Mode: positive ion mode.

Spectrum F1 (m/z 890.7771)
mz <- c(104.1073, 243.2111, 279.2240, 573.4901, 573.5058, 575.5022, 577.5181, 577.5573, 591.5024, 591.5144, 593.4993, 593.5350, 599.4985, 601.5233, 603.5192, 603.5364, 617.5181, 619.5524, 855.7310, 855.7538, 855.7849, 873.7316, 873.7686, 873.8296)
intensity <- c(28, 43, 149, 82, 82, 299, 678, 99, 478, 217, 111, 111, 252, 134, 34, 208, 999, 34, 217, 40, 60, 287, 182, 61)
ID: Ion formula probably C55H104NO7+. Class: Glycerolipids. RT 70 s.
Annotated peaks: 243.2111: C18H27+; 573.4901: C37H65O4+; 575.5022: C37H67O4+; 577.5181: C37H69O4+; 577.5573: C38H73O3+; 591.5024: C37H67O5+; 593.4993: C36H67NO5+•; 601.5233: C39H69O4+; 603.5364: C39H71O4+; 617.5181: C39H69O5+

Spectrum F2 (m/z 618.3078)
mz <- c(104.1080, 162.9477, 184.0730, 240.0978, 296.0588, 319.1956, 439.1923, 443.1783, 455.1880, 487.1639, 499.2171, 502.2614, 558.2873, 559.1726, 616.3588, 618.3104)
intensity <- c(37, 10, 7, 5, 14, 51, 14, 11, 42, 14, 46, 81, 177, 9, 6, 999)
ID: Losses from the precursor: C2H4O2 to 558.2873. Fragments with one fitting formula: 104.1080 C5H14NO+. Commonly read as 104.1080 (choline), though other structures fit. RT 93 s.

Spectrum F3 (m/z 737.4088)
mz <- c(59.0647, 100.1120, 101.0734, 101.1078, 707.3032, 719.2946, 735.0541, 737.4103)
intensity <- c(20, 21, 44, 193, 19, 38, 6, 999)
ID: Fragments with one fitting formula: 101.1078 C5H13N2+, 100.1120 C6H14N+. RT 165 s.

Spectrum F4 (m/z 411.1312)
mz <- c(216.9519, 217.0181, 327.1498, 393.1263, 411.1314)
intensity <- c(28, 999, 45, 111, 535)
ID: Candidate ion formulas, none certain: C16H29O8P2+, score 0.10. RT 35 s.

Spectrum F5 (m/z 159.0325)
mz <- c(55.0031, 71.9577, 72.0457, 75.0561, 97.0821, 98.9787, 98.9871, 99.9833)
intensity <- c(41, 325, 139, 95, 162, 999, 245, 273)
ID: Fragments with one fitting formula: 72.0457 C3H6NO+. RT 66 s.

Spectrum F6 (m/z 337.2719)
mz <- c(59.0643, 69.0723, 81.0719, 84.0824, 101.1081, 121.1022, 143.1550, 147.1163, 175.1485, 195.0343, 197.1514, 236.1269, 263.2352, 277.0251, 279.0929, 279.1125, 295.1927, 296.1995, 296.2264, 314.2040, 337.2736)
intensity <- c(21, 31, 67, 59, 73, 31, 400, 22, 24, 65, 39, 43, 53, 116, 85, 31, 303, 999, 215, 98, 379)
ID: Fragments with one fitting formula: 143.1550 C8H19N2+, 101.1081 C5H13N2+. RT 141 s.

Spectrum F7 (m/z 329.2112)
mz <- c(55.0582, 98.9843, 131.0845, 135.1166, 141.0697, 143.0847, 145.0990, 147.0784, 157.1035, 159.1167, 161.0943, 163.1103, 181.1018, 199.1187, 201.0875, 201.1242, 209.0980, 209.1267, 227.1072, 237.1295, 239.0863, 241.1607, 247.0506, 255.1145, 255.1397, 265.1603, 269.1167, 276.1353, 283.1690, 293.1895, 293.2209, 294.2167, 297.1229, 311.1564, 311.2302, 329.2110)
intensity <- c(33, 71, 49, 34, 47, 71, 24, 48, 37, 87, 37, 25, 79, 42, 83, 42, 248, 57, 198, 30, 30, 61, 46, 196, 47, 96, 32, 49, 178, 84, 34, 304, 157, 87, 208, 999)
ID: Ion formula probably C21H29O3+. RT 33 s.

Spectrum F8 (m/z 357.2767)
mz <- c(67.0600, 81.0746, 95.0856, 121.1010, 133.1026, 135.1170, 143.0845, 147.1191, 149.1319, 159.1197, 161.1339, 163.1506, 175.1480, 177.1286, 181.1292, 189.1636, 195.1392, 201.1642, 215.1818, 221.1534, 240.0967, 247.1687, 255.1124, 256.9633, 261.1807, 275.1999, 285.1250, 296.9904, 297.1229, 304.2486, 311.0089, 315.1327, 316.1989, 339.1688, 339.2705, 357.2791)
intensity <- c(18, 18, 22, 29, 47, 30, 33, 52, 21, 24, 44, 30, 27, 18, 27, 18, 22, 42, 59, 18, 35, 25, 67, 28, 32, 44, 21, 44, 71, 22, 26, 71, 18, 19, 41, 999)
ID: Ion formula probably C24H37O2+. This scan alone may not settle the call. RT 45 s.

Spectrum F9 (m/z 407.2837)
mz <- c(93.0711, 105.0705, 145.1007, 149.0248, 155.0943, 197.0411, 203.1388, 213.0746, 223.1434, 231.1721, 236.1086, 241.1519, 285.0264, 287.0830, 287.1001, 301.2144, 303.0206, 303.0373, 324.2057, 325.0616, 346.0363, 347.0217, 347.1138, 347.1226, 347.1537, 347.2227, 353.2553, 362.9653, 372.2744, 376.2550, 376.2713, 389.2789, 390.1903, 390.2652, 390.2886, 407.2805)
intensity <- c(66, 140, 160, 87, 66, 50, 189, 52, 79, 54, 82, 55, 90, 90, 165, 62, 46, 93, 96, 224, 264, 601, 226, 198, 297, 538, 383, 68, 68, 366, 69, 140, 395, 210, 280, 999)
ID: Fragments with one fitting formula: 105.0705 C8H9+, 93.0711 C7H9+. RT 35 s.

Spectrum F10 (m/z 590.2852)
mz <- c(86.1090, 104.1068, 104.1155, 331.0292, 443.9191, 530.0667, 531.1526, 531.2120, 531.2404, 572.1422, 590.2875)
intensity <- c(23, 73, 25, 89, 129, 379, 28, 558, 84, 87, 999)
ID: Losses from the precursor: C3H9N to 531.2120. Fragments with one fitting formula: 104.1068 C5H14NO+. RT 35 s.

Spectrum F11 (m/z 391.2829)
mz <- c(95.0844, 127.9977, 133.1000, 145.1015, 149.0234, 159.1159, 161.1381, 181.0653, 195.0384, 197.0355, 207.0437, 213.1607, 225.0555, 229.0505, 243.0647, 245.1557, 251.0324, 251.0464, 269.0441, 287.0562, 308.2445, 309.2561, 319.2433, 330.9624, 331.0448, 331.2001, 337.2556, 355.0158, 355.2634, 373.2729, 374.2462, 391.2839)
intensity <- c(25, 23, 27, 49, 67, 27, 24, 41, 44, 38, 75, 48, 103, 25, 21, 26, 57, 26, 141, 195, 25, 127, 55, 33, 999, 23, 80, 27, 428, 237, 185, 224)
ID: Ion formula probably C24H39O4+. RT 34 s.

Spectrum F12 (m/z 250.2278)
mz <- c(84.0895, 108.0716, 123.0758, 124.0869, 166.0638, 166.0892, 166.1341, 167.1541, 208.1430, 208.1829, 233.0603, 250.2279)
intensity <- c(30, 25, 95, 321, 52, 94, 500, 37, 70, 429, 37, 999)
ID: C15H28N3+; most likely C15H27N3 as [M+H]+. No structure assigned. RT 64 s.
Annotated peaks: 124.0869: C6H10N3+; 166.1341: C9H16N3+ (C6H12 lost); 167.1541: C10H19N2+ (C5H9N lost); 208.1829: C12H22N3+ (C3H6 lost); 250.2279: C15H28N3+ (precursor)

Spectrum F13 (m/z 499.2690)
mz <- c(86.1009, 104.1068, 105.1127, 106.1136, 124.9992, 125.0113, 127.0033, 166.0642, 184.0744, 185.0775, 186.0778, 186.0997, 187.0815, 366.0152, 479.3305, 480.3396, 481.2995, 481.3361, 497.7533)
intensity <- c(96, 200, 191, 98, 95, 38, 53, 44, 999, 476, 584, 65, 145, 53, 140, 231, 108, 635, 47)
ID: Fragments with one fitting formula: 127.0033 C5H3O4+, 105.1127 C3H13N4+, 104.1068 C5H14NO+. Commonly read as 104.1068 (choline), though other structures fit. RT 102 s.

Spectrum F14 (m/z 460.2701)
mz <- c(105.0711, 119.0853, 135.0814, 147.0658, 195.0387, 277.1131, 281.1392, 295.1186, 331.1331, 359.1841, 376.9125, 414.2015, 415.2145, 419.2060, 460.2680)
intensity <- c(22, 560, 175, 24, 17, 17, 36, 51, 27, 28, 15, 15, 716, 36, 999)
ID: Ion formula probably C26H38NO6+. RT 45 s.
Annotated peaks: 119.0853: C9H11+; 135.0814: C9H11O+; 281.1392: C15H21O5+; 295.1186: C15H19O6+; 415.2145: C24H31O6+ (C2H7N lost); 460.2680: C26H38NO6+ (precursor)

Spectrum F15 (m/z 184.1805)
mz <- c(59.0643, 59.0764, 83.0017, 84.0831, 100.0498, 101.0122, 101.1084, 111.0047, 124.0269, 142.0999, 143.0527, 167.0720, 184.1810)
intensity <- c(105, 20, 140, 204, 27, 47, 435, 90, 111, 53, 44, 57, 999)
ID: Ion formula probably C10H22N3+. This spectrum alone may not be enough to confirm it. RT 179 s.

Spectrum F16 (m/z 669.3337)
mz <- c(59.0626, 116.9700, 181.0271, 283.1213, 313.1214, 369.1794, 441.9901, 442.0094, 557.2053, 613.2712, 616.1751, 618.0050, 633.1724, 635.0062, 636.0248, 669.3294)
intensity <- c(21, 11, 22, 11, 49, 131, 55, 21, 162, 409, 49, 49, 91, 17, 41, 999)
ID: Losses from the precursor: C4H8 to 613.2712. Candidate ion formulas, none certain: C41H46N2NaO5+, score 0.14. RT 188 s.

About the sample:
Organism listed for the study: Homo sapiens/Rattus norvegicus
Study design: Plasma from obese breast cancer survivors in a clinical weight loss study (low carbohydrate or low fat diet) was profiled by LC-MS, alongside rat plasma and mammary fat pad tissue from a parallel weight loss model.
Run details: method: QTOF positive mode
Title: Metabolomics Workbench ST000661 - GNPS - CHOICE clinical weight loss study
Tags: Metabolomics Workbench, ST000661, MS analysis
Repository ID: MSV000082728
